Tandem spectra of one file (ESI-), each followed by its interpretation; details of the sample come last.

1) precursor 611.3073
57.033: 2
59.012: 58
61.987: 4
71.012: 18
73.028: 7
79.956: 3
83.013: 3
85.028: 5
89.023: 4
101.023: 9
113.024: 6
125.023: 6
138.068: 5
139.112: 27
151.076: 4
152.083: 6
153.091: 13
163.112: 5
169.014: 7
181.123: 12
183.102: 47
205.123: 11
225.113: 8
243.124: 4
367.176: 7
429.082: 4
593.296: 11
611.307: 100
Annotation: Neutral losses: H2O to 593.296. Small ions: 152.083 C7H10N3O-. Ranked ion formulas (unconfirmed): C32H43N4O8-, score 0.10. CE 27.5.

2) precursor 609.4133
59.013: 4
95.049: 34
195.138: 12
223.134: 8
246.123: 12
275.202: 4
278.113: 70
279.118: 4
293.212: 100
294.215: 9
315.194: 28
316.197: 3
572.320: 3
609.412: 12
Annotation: Not annotated. CE 27.5.

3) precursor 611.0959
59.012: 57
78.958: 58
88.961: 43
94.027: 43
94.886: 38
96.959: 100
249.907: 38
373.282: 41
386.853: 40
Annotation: Likely inorganic or metal-containing ion. CE 27.5.

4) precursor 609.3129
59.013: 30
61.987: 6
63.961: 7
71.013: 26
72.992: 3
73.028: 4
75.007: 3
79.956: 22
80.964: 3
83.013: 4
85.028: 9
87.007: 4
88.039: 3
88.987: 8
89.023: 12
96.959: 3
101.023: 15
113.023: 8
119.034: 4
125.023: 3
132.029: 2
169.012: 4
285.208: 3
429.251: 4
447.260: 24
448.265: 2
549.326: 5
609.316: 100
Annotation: Neutral losses: C6H10O5 to 447.260, C6H12O6 to 429.251. Ranked ion formulas (unconfirmed): C29H45N4O10-, score 0.15. CE 27.5.

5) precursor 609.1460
96.959: 10
123.007: 4
125.024: 4 C6H5O3-
133.029: 11
169.013: 8
297.040: 10 C16H9O6-
298.048: 27 C16H10O6-•
299.054: 7
300.999: 5
301.034: 4 C15H9O7-
309.040: 10 C17H9O6-
311.057: 7 C17H11O6-
312.065: 11 C17H12O6-•
313.072: 10 C17H13O6-
327.050: 10 C17H11O7-
339.051: 21 C18H11O7-
341.065: 8
353.067: 5 C19H13O7-
369.061: 67 C19H13O8-
370.064: 7
381.060: 6
399.072: 49 C20H15O9-
411.071: 8 C21H15O9-
429.081: 13
489.104: 37 C23H21O12-
490.108: 5
519.116: 11 C24H23O13- (loss of C3H6O3)
609.146: 100 C27H29O16- (precursor)
Annotation: Likely Luteolin 6-C-glucoside 8-C-arabinoside, O=c1cc(-c2ccc(O)c(O)c2)oc2c(C3OC(CO)C(O)C(O)C3O)c(O)c(C3OC(CO)C(O)C(O)C3O)c(O)c12 or a close isomer (C27H30O16, [M-H]-). CE 27.5.
Ranked candidates for C27H30O16 [M-H]-: Luteolin 6-C-glucoside 8-C-arabinoside, O=c1cc(-c2ccc(O)c(O)c2)oc2c(C3OC(CO)C(O)C(O)C3O)c(O)c(C3OC(CO)C(O)C(O)C3O)c(O)c12, p=0.27; none of these, p=0.73

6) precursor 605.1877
59.012: 3
61.987: 3
91.018: 3
96.959: 8
108.021: 2
119.013: 3
131.013: 4
147.008: 20
148.016: 4
159.008: 4
175.003: 18
176.011: 21
179.034: 3
190.026: 2
190.998: 3
191.034: 9 C10H7O4-
192.006: 3
202.998: 33
207.029: 4
209.008: 3
221.008: 7
235.024: 20 C11H7O6-
246.988: 61
247.992: 4
279.014: 100 C12H7O8-
280.018: 6
573.161: 3
605.186: 7 C29H33O14- (precursor)
Annotation: Best ion formula, uncertain: C29H33O14-. CE 27.5.

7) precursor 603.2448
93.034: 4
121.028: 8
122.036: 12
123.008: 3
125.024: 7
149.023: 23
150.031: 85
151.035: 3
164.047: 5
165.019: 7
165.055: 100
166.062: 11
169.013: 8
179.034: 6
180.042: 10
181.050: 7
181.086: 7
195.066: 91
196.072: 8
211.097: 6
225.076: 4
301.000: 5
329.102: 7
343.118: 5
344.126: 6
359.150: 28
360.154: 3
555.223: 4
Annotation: Small ions: 150.031 C6H4N3O2-, 122.036 C5H4N3O-. CE 27.5.

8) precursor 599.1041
61.987: 2
107.013: 4
117.033: 3
121.029: 3
123.008: 6
125.023: 5 C6H5O3-
145.029: 16 C9H5O2-
151.003: 12
163.003: 3
169.013: 8
178.998: 6
227.035: 2
243.030: 6 C13H7O5-
255.030: 16
271.025: 31
272.029: 3
285.041: 3
300.027: 63 C15H8O7-•
301.000: 3
301.035: 52 C15H9O7-
302.039: 4
447.091: 100
448.095: 12
Annotation: Ion formula C28H23O15-; adduct and structure open. Class: Flavonoids. CE 27.5.

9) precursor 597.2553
59.012: 100
181.050: 19 C9H9O4-
196.073: 24 C10H12O4-•
211.097: 63 C11H15O4-
212.100: 4
391.176: 22 C21H27O7-
392.179: 2
Annotation: Best ion formula, uncertain: C29H41O13-. CE 27.5.

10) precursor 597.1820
81.033: 8
83.013: 6
93.033: 7
97.028: 6
119.049: 8
123.044: 17
125.023: 11
135.044: 6 C8H7O2-
137.060: 8 C8H9O2-
139.039: 10 C7H7O3-
165.055: 7 C9H9O3-
167.034: 31 C8H7O4-
179.034: 8
189.055: 8 C11H9O3-
209.045: 27 C10H9O5-
239.056: 12 C11H11O6-
300.999: 13
315.087: 17 C17H15O6-
327.087: 8 C18H15O6-
345.098: 8 C18H17O7-
357.098: 100 C19H17O7-
358.101: 8
387.109: 76 C20H19O8-
388.112: 8
417.119: 22 C21H21O9-
459.129: 9 C23H23O10-
477.140: 19 C23H25O11-
597.183: 8 C27H33O15- (precursor)
Annotation: [M-H]- of C27H34O15; best candidate, uncertain: Phloretin + C-Hex, C-Hex, O=C(CCc1ccc(O)cc1)c1c(O)c(C2OC(CO)C(O)C(O)C2O)c(O)c(C2OC(CO)C(O)C(O)C2O)c1O. CE 27.5.
Ranked candidates for C27H34O15 [M-H]-: Phloretin + C-Hex, C-Hex, O=C(CCc1ccc(O)cc1)c1c(O)c(C2OC(CO)C(O)C(O)C2O)c(O)c(C2OC(CO)C(O)C(O)C2O)c1O, p=0.53; none of these, p=0.47

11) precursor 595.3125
57.033: 3
59.013: 86
71.013: 6
73.028: 4
85.028: 2
89.023: 3
101.023: 5
113.023: 3
137.096: 6
139.112: 31 C9H15O-
163.112: 2
181.123: 17 C11H17O2-
183.102: 42 C10H15O3-
184.105: 2
199.133: 8
225.113: 22 C12H17O4-
243.123: 100 C12H19O5-
244.127: 6
285.134: 31 C14H21O6-
286.137: 2
315.145: 12 C15H23O7-
345.155: 47 C16H25O8-
346.159: 3
405.176: 29 C18H29O10-
406.180: 4
595.312: 75 C31H47O11- (precursor)
Annotation: Likely formula C31H48O11 ([M-H]-, ion C31H47O11-). CE 27.5.

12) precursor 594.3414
59.013: 22
78.958: 9
152.995: 3
195.138: 20 C12H19O2-
242.080: 3
277.217: 17 C18H29O2-
295.228: 100 C18H31O3-
296.231: 9
520.304: 68 C25H47NO8P- (loss of C3H6O2)
521.308: 8
Annotation: A weak lead: LPC 18:2;O, C26H50NO8P, [M+CH3COO]-. CE 27.5.

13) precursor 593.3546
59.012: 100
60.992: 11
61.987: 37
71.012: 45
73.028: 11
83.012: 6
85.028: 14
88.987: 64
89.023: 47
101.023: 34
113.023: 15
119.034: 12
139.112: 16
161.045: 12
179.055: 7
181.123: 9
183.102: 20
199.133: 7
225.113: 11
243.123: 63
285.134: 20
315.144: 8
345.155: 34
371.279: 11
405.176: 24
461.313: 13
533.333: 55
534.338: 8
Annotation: Neutral losses: C2H4O2 to 533.333, C5H8O4 to 461.313. CE 27.5.

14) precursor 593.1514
93.033: 2
107.013: 2
151.003: 3
163.003: 3
185.060: 3
187.039: 3
211.039: 2
213.055: 2
227.034: 32 C13H7O4-
228.038: 3
229.050: 12 C13H9O4-
255.030: 56
256.035: 8
257.045: 7 C14H9O5-
284.033: 74 C15H8O6-•
285.040: 100 C15H9O6-
286.044: 8
593.151: 80 C27H29O15- (precursor)
Annotation: Tentatively kaempferol-3-O-rutinoside, CC1OC(OCC2OC(Oc3c(-c4ccc(O)cc4)oc4cc(O)cc(O)c4c3=O)C(O)C(O)C2O)C(O)C(O)C1O or a related isomer (C27H30O15, [M-H]-). Class: Flavonoids. CE 27.5.
Ranked candidates for C27H30O15 [M-H]-: kaempferol-3-O-rutinoside, CC1OC(OCC2OC(Oc3c(-c4ccc(O)cc4)oc4cc(O)cc(O)c4c3=O)C(O)C(O)C2O)C(O)C(O)C1O, p=0.67; Kaempferol-3-O-glucoside-3''-rhamnoside, CC1OC(OC2C(O)C(CO)OC(Oc3c(-c4ccc(O)cc4)oc4cc(O)cc(O)c4c3=O)C2O)C(O)C(O)C1O, p=0.03; Kaempferol-7-O-neohesperidoside, CC1OC(OC2C(Oc3c(-c4ccc(O)cc4)oc4cc(O)cc(O)c4c3=O)OC(CO)C(O)C2O)C(O)C(O)C1O, p=0.03; none of these, p=0.27

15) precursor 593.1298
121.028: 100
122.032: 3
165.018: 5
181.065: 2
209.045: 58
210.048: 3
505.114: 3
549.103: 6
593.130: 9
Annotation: Likely formula C30H26O13 ([M-H]-, ion C30H25O13-). CE 27.5.

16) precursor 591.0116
59.013: 5
96.959: 5
151.003: 11
161.023: 4
189.019: 7
194.976: 5
195.983: 6
203.034: 4
217.014: 8
245.010: 4
247.007: 4
269.009: 4
272.985: 12
275.001: 12 C13H7O5S-
278.996: 8 C12H7O6S-
300.980: 20
302.998: 5
315.016: 11
316.023: 5
328.976: 75
329.982: 20
330.991: 100
331.995: 8
366.976: 8
509.037: 10
511.055: 90 C21H19O13S- (loss of SO3)
512.059: 9
591.009: 19 C21H19O16S2- (precursor)
Annotation: Best ion formula, uncertain: C21H19O16S2-. CE 27.5.

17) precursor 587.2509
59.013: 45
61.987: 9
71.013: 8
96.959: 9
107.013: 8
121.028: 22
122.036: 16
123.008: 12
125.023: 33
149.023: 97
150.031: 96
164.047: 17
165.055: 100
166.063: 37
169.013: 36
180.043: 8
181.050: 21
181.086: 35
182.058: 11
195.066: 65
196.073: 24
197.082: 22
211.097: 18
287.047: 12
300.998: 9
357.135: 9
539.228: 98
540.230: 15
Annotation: Small ions: 150.031 C6H4N3O2-, 122.036 C5H4N3O-. CE 27.5.

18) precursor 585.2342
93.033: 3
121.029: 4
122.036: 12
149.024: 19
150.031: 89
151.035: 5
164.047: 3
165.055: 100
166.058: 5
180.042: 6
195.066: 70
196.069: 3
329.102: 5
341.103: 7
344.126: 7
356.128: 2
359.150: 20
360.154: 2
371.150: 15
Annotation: Small ions: 150.031 C6H4N3O2-, 122.036 C5H4N3O-. CE 27.5.

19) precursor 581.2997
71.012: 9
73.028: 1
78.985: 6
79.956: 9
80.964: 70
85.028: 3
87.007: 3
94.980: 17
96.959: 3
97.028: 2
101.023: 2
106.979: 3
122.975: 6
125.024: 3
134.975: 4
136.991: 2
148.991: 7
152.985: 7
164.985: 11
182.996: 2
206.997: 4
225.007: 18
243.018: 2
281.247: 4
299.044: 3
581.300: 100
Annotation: Best ion formula, uncertain: C27H49O11S-. This spectrum alone may not be enough to confirm it. CE 27.5.
